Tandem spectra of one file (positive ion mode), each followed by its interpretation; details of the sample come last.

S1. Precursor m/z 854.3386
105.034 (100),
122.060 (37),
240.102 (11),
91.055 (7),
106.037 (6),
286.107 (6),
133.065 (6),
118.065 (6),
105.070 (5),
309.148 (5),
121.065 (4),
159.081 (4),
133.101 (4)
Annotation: [M+H]+ of C47H51NO14; best candidate, uncertain: Paclitaxel, CC(=O)OC1C(=O)C2(C)C(O)CC3OCC3(OC(C)=O)C2C(OC(=O)c2ccccc2)C2(O)CC(OC(=O)C(O)C(NC(=O)c3ccccc3)c3ccccc3)C(C)=C1C2(C)C. Class: Prenol lipids. Estimated probability 0.53. Observed at 566 s.
Chance of each structure for C47H51NO14 [M+H]+: Paclitaxel, CC(=O)OC1C(=O)C2(C)C(O)CC3OCC3(OC(C)=O)C2C(OC(=O)c2ccccc2)C2(O)CC(OC(=O)C(O)C(NC(=O)c3ccccc3)c3ccccc3)C(C)=C1C2(C)C (53%); CC(=O)OC1C(=O)C2(C)C(O)CC3OCC3(OC(=O)c3ccccc3)C2C(OC(C)=O)C2(O)CC(OC(=O)C(O)C(NC(=O)c3ccccc3)c3ccccc3)C(C)=C1C2(C)C (5%); other (42%)
Peaks: 91.055: C7H7+; 105.034: C7H5O+; 105.070: C8H9+; 118.065: C8H8N+; 121.065: C8H9O+; 122.060: C7H8NO+; 133.065: C9H9O+; 133.101: C10H13+; 159.081: C11H11O+; 240.102: C15H14NO2+; 286.107: C16H16NO4+

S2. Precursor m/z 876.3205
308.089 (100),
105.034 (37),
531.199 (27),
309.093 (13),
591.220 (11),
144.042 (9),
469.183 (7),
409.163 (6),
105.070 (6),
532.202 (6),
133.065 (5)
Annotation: [M+Na]+ of C47H51NO14; best candidate, uncertain: Paclitaxel, CC(=O)OC1C(=O)C2(C)C(O)CC3OCC3(OC(C)=O)C2C(OC(=O)c2ccccc2)C2(O)CC(OC(=O)C(O)C(NC(=O)c3ccccc3)c3ccccc3)C(C)=C1C2(C)C. Class: Prenol lipids. Estimated probability 0.56. Observed at 566 s.
Chance of each structure for C47H51NO14 [M+Na]+: Paclitaxel, CC(=O)OC1C(=O)C2(C)C(O)CC3OCC3(OC(C)=O)C2C(OC(=O)c2ccccc2)C2(O)CC(OC(=O)C(O)C(NC(=O)c3ccccc3)c3ccccc3)C(C)=C1C2(C)C (56%); CC(=O)OC1C(=O)C2(C)C(O)CC3OCC3(OC(=O)c3ccccc3)C2C(OC(C)=O)C2(O)CC(OC(=O)C(O)C(NC(=O)c3ccccc3)c3ccccc3)C(C)=C1C2(C)C (5%); CC(=O)OC1C(=O)C2(C)C(O)CC(OC(C)=O)C3(CO3)C2C(OC(=O)c2ccccc2)C2(O)CC(OC(=O)C(O)C(NC(=O)c3ccccc3)c3ccccc3)C(C)=C1C2(C)C (4%); other (35%)
Peaks: 105.034: C7H5O+; 105.070: C8H9+; 133.065: C9H9O+; 144.042: C7H7NNaO+; 308.089: C16H15NNaO4+; 409.163: C22H26NaO6+; 469.183: C24H30NaO8+; 531.199: C29H32NaO8+; 591.220: C31H36NaO10+

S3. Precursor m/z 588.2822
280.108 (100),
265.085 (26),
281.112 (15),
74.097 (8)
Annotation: No confident match or formula. Observed at 567 s.

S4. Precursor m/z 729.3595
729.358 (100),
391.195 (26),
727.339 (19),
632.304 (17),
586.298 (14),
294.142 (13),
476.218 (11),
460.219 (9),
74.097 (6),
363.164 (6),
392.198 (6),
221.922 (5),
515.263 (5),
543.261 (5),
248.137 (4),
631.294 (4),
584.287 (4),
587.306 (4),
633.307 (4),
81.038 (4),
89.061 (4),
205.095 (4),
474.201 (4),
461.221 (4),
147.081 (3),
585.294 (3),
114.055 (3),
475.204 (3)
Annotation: Tentative composition C37H50N6NaO8+. Estimated probability 0.51. Observed at 569 s.
Peaks: 74.097: C4H12N+; 114.055: C5H8NO2+; 147.081: C10H11O+; 205.095: C9H14N2NaO2+; 248.137: C11H19N3NaO2+; 474.201: C25H29N3NaO5+; 476.218: C27H30N3O5+; 586.298: C28H43N4NaO8+•; 587.306: C28H44N4NaO8+; 729.358: C37H50N6NaO8+ (precursor)

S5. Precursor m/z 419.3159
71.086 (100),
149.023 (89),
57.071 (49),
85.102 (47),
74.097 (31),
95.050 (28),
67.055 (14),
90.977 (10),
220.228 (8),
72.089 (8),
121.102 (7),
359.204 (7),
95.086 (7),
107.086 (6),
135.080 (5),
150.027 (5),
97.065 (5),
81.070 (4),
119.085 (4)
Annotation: Ion C26H43O4+, likely [M+H]+ of C26H42O4; structure open. Class: Benzene and substituted derivatives. Estimated probability 0.94. Observed at 571 s.
Chance of each structure for C26H42O4 [M+H]+: Diisononyl phthalate, CC(C)CCCCCCOC(=O)c1ccccc1C(=O)OCCCCCCC(C)C (30%); Bis(3,5,5-trimethylhexyl) phthalate, CC(CCOC(=O)c1ccccc1C(=O)OCCC(C)CC(C)(C)C)CC(C)(C)C (5%); bis(2,4-dimethylheptyl) benzene-1,2-dicarboxylate, CCCC(C)CC(C)COC(=O)c1ccccc1C(=O)OCC(C)CC(C)CCC (3%); other (62%)
Peaks: 57.071: C4H9+; 67.055: C5H7+; 71.086: C5H11+; 81.070: C6H9+; 85.102: C6H13+; 95.050: C6H7O+; 95.086: C7H11+; 97.065: C6H9O+; 107.086: C8H11+; 119.085: C9H11+; 121.102: C9H13+; 135.080: C9H11O+; 149.023: C8H5O3+

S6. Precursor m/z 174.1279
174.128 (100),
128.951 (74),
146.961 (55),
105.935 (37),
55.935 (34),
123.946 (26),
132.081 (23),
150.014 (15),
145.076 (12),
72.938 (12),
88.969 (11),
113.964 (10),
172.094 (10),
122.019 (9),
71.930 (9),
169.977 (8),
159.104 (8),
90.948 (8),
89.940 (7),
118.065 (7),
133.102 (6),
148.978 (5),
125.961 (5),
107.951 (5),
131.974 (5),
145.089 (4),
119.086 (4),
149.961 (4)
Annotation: Tentative composition C12H16N+. Much of the strong signal is not assigned to this ion. Observed at 571 s.

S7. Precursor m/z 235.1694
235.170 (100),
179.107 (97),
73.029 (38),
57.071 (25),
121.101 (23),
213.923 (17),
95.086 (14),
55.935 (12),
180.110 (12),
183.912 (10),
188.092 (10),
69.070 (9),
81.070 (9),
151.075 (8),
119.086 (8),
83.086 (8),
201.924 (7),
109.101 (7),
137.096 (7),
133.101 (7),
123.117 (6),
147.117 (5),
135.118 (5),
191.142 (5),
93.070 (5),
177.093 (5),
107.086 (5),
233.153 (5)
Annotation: Ion C15H23O2+, likely [M+H]+ of C15H22O2; structure open. Estimated probability 0.85. Observed at 572 s.
Chance of each structure for C15H22O2 [M+H]+: 3,5-Ditert-butyl-4-hydroxybenzaldehyde, CC(C)(C)c1cc(C=O)cc(C(C)(C)C)c1O (46%); other (54%)
Peaks: 57.071: C4H9+; 69.070: C5H9+; 73.029: C3H5O2+; 81.070: C6H9+; 83.086: C6H11+; 93.070: C7H9+; 95.086: C7H11+; 107.086: C8H11+; 109.101: C8H13+; 119.086: C9H11+; 121.101: C9H13+; 123.117: C9H15+; 133.101: C10H13+; 135.118: C10H15+; 137.096: C9H13O+; 147.117: C11H15+; 151.075: C9H11O2+; 179.107: C11H15O2+; 235.170: C15H23O2+ (precursor)

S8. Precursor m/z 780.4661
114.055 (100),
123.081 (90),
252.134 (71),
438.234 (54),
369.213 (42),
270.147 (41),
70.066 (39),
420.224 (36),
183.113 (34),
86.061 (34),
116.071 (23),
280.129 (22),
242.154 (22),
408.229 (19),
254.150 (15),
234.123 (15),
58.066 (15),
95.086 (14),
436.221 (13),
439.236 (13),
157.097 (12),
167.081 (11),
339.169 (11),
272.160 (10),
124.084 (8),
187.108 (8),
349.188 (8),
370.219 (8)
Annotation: Small ions: 167.081 C8H11N2O2+, 157.097 C7H13N2O2+, 123.081 C8H11O+, 116.071 C5H10NO2+, 114.055 C5H8NO2+, 95.086 C7H11+, 86.061 C4H8NO+. Observed at 573 s.

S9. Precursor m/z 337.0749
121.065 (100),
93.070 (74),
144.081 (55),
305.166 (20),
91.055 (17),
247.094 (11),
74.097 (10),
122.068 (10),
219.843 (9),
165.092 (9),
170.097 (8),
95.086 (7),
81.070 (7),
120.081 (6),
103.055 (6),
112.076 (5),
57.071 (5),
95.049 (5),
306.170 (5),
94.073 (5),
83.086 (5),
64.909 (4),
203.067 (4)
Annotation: Small ions: 144.081 C10H10N+, 121.065 C8H9O+, 120.081 C8H10N+, 112.076 C6H10NO+, 103.055 C8H7+, 95.086 C7H11+, 95.049 C6H7O+, 93.070 C7H9+, 91.055 C7H7+, 81.070 C6H9+, 74.097 C4H12N+. Tentative formulas, best first: C11H14N4NaO7+ (69% of fragment height). Observed at 574 s.

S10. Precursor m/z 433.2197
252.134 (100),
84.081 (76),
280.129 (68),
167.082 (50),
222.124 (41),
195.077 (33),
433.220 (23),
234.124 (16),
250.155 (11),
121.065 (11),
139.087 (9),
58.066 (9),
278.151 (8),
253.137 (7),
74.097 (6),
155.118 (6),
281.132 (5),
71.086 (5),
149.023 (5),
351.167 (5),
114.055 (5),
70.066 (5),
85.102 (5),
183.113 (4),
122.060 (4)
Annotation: Small ions: 167.082 C8H11N2O2+, 155.118 C8H15N2O+, 139.087 C7H11N2O+, 121.065 C8H9O+, 114.055 C5H8NO2+, 84.081 C5H10N+, 71.086 C5H11+. Tentative formulas, best first: C20H29N6O5+ (88% of fragment height). Observed at 574 s.

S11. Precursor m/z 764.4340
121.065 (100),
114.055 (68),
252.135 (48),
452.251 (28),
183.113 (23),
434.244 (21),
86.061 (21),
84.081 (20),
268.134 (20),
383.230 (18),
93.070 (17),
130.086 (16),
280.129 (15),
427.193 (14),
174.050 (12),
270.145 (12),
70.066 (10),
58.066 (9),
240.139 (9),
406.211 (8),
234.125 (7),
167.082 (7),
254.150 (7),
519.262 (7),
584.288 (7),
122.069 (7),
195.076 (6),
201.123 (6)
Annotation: Tentative composition C40H58N7O8+. Estimated probability 0.56. Observed at 575 s.
Peaks: 58.066: C3H8N+; 70.066: C4H8N+; 84.081: C5H10N+; 86.061: C4H8NO+; 93.070: C7H9+; 114.055: C5H8NO2+; 121.065: C8H9O+; 130.086: C6H12NO2+; 167.082: C8H11N2O2+; 174.050: C5H8N3O4+; 183.113: C9H15N2O2+; 195.076: C9H11N2O3+; 201.123: C9H17N2O3+; 234.125: C12H16N3O2+; 240.139: C16H18NO+; 252.135: C12H18N3O3+; 254.150: C12H20N3O3+; 268.134: C17H18NO2+; 270.145: C12H20N3O4+; 280.129: C13H18N3O4+; 383.230: C18H31N4O5+; 427.193: C17H27N6O7+; 434.244: C26H32N3O3+; 452.251: C21H34N5O6+

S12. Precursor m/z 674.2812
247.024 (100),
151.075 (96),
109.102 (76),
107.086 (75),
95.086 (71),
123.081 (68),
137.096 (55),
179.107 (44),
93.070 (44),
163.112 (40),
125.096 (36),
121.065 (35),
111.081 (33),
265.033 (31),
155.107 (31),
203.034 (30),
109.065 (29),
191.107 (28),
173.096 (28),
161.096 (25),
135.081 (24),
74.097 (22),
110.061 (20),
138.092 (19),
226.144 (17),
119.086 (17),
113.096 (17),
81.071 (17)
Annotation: Tentative formulas, best first: C34H44NO13+ (96% of fragment height). Under C34H44NO13+: assigned ions: 247.024 C12H7O6+, 226.144 C12H20NO3+, 203.034 C11H7O4+, 191.107 C12H15O2+, 179.107 C11H15O2+, 173.096 C12H13O+, 163.112 C11H15O+, 161.096 C11H13O+, 155.107 C9H15O2+, 151.075 C9H11O2+, 137.096 C9H13O+, 135.081 C9H11O+, 125.096 C8H13O+, 123.081 C8H11O+, 121.065 C8H9O+, 119.086 C9H11+, 113.096 C7H13O+, 111.081 C7H11O+, 109.102 C8H13+, 109.065 C7H9O+, 107.086 C8H11+, 95.086 C7H11+, 93.070 C7H9+, 81.071 C6H9+. Observed at 576 s.

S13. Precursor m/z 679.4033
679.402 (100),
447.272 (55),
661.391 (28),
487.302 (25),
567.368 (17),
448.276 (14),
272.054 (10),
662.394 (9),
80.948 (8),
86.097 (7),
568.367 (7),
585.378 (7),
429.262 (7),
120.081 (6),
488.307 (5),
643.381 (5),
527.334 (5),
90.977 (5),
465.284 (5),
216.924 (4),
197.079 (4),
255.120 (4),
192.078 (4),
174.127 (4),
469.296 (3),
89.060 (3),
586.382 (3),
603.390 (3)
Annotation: Small ions: 120.081 C8H10N+, 89.060 C4H9O2+, 86.097 C5H12N+. Observed at 578 s.

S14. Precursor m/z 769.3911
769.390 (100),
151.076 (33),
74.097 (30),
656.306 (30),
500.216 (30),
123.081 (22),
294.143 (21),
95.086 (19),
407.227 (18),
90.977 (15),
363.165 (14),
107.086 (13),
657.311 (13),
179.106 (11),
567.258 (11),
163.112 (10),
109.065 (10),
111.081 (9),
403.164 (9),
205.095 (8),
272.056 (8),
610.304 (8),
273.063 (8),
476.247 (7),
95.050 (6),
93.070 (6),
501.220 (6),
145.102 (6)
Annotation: [M+H]+ of C41H56N2O12; a weak lead is CCCNCc1c2c(O)c3c(O)c(C)c4c(c3c1O)C(=O)C(C)(OC=CC(OC)C(C)C(OC(C)=O)C(C)C(O)C(C)C(O)C(C)C=CC=C(C)C(=O)N2)O4 or something close to it. This scan alone may not settle the call. Estimated probability 0.51. Observed at 578 s.
Chance of each structure for C41H56N2O12 [M+H]+: CCN(CC)C(=O)COc1cc2c(O)c3c(O)c(C)c4c(c13)C(=O)C(C)(OC=CC(OC)C(C)C(O)C(C)C(O)C(C)C(O)C(C)C=CC=C(C)C(=O)N2)O4 (21%); CCCNCc1c2c(O)c3c(O)c(C)c4c(c3c1O)C(=O)C(C)(OC=CC(OC)C(C)C(OC(C)=O)C(C)C(O)C(C)C(O)C(C)C=CC=C(C)C(=O)N2)O4 (5%); other (74%)
Peaks: 74.097: C4H12N+; 93.070: C7H9+; 95.050: C6H7O+; 95.086: C7H11+; 107.086: C8H11+; 109.065: C7H9O+; 111.081: C7H11O+; 123.081: C8H11O+; 145.102: C11H13+; 151.076: C9H11O2+; 163.112: C11H15O+; 179.106: C11H15O2+; 272.056: C14H10NO5+; 273.063: C14H11NO5+•; 363.165: C16H27O9+; 403.164: C21H25NO7+•; 500.216: C26H32N2O8+•; 610.304: C34H44NO9+; 656.306: C35H46NO11+; 769.390: C41H57N2O12+ (precursor)

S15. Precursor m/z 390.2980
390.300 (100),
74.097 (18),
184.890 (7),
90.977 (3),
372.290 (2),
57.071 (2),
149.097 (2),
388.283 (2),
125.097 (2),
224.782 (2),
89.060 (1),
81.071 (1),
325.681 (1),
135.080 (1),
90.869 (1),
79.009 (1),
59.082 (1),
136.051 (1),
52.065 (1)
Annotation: Tentative composition C24H40NO3+. Estimated probability 0.67. Observed at 581 s.
Peaks: 57.071: C4H9+; 74.097: C4H12N+; 81.071: C6H9+; 125.097: C8H13O+; 135.080: C9H11O+; 149.097: C10H13O+; 372.290: C24H38NO2+; 390.300: C24H40NO3+ (precursor)

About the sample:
Mass spectrometer: Q Exactive HF
Preparation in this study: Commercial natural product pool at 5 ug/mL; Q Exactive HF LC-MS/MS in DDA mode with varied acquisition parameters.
Material: commercial natural products pool
Method: DDA, isolation window setting 4
Dose: 5 ug/mL
Project: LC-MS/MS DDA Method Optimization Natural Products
